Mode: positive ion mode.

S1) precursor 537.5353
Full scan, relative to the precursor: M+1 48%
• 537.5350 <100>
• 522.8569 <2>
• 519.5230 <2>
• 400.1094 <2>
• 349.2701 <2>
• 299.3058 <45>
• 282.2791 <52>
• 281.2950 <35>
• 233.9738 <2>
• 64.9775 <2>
[M+H]+ of C34H68N2O2; probably N-[2-(hexadecanoylamino)ethyl]hexadecanamide, CCCCCCCCCCCCCCCC(=O)NCCNC(=O)CCCCCCCCCCCCCCC or a near isomer. Class: Fatty Acyls. RT = 9.9 min Collision energy 21.
Peak formulas, by exact mass: 281.2950: C18H37N2+ | 282.2791: C18H36NO+ | 299.3058: C18H39N2O+ | 537.5350: C34H69N2O2+ (precursor)
Possible structures for C34H68N2O2 [M+H]+ (probability): N-[2-(hexadecanoylamino)ethyl]hexadecanamide, CCCCCCCCCCCCCCCC(=O)NCCNC(=O)CCCCCCCCCCCCCCC (71%) | 2-hexyl-N-[2-(2-hexyldecanoylamino)ethyl]decanamide, CCCCCCCCC(CCCCCC)C(=O)NCCNC(=O)C(CCCCCC)CCCCCCCC (4%) | other (25%)

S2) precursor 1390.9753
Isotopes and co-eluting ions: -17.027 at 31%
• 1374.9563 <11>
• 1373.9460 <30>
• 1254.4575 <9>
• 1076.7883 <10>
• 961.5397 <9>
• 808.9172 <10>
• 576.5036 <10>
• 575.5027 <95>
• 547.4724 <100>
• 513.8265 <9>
Tentative composition C75H142NO17P2+. Much of the strong signal is not assigned to this ion. RT = 9.9 min Collision energy 21.

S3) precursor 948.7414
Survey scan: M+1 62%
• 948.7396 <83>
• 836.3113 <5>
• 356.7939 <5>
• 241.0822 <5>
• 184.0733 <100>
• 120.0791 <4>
Likely formula C56H102NO8P ([M+H]+, ion C56H103NO8P+). Class: Glycerophospholipids. RT = 9.9 min Collision energy 21.
Peak formulas, by exact mass: 184.0733: C5H15NO4P+ | 948.7396: C56H103NO8P+ (precursor)

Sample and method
Organism or sample type: Homo sapiens; human cytomegalovirus
Mass spectrometer: Thermo Orbitrap Exploris 240
Preparation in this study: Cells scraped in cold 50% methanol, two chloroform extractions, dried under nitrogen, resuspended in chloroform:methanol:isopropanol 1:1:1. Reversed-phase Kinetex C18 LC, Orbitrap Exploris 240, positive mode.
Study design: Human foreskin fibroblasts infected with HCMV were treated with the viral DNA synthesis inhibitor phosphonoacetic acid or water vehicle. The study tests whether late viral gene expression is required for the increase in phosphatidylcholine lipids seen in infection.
Run details: strain: primary human foreskin fibroblasts (HFF); treatment: HCMV infection with vehicle (water); method: positive mode, reversed phase C18; time: 72 hours post infection; material: cultured primary fibroblast cells
Data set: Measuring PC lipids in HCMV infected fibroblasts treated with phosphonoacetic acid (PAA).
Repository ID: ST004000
